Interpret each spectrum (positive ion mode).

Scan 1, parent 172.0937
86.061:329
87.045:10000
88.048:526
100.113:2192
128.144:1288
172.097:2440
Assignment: Low-mass fragments fit 100.113 C6H14N+. Formula: undetermined. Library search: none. Retention time: 357 s.

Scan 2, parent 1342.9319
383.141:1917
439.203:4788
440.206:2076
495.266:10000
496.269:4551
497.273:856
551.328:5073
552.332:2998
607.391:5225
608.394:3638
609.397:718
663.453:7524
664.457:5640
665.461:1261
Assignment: Tentative composition C84H130NO8P2+. Another ion of the same compound would help confirm this. Some main peaks are unassigned, so the spectrum may be mixed. Retention time: 360 s.

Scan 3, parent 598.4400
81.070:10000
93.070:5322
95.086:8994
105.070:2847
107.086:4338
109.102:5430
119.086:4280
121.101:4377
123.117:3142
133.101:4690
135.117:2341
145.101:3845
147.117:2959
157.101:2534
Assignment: Low-mass fragments fit 157.101 C12H13+, 147.117 C11H15+, 145.101 C11H13+, 135.117 C10H15+, 133.101 C10H13+, 123.117 C9H15+, 121.101 C9H13+, 119.086 C9H11+, 109.102 C8H13+, 107.086 C8H11+, 105.070 C8H9+, 95.086 C7H11+, 93.070 C7H9+, 81.070 C6H9+. Tentative formulas, best first: C44H56N+, score 0.21. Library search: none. Retention time: 360 s.

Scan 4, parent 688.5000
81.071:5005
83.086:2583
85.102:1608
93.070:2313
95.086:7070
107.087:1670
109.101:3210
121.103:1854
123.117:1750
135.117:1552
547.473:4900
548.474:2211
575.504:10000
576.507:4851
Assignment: C38H72O8P+; most likely C38H71O8P as [M+H]+. No structure assigned. The selected precursor is its M+1 isotope peak. Estimated probability 0.71. Retention time: 361 s.

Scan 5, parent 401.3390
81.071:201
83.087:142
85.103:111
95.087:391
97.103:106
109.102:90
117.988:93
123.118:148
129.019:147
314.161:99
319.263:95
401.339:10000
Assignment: Tentative composition C25H46NaO2+. Another ion of the same compound would help confirm this. Retention time: 372 s.

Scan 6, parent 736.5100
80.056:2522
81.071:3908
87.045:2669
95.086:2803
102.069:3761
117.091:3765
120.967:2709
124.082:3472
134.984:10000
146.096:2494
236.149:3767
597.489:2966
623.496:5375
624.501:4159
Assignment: Tentative composition C43H71NNaO7+. Another ion of the same compound would help confirm this. Retention time: 388 s.

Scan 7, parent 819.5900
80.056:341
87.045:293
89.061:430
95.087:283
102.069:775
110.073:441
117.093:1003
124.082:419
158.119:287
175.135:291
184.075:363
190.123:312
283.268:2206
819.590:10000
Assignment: Low-mass fragments fit 87.045 C4H7O2+. Formula: undetermined. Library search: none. Retention time: 392 s.

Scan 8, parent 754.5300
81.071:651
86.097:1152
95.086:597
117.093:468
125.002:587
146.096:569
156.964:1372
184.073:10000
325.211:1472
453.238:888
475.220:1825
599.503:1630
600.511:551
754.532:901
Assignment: Low-mass fragments fit 95.086 C7H11+, 86.097 C5H12N+, 81.071 C6H9+. Formula: undetermined. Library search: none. Retention time: 404 s.

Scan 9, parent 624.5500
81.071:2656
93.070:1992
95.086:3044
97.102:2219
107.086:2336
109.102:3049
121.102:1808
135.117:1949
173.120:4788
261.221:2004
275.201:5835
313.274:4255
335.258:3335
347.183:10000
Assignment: Low-mass fragments fit 135.117 C10H15+, 121.102 C9H13+, 109.102 C8H13+, 107.086 C8H11+, 97.102 C7H13+, 95.086 C7H11+, 93.070 C7H9+. Formula: undetermined. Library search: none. Retention time: 405 s.

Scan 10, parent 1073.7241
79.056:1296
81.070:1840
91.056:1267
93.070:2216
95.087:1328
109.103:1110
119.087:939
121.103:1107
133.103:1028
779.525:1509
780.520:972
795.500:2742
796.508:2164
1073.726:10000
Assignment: Low-mass fragments fit 93.070 C7H9+, 81.070 C6H9+. Formula: undetermined. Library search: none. Retention time: 447 s.

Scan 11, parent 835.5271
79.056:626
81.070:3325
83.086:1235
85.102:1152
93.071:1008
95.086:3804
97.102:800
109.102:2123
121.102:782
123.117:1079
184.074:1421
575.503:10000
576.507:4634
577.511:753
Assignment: Low-mass fragments fit 123.117 C9H15+, 121.102 C9H13+, 109.102 C8H13+, 97.102 C7H13+, 95.086 C7H11+, 93.071 C7H9+, 85.102 C6H13+, 83.086 C6H11+, 81.070 C6H9+. Formula: undetermined. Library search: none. Retention time: 468 s.

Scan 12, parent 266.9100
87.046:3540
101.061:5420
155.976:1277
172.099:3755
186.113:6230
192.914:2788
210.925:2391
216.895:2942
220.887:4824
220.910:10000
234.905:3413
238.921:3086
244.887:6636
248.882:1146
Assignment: Likely inorganic or metal-containing ion. Estimated probability 0.65. Retention time: 474 s.

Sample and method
Source: Zea mays
Acquired on: Q-Exactive
Health: healthy
Method: Q-Exactive LC-MS/MS
Project: 3D-Maize I
MassIVE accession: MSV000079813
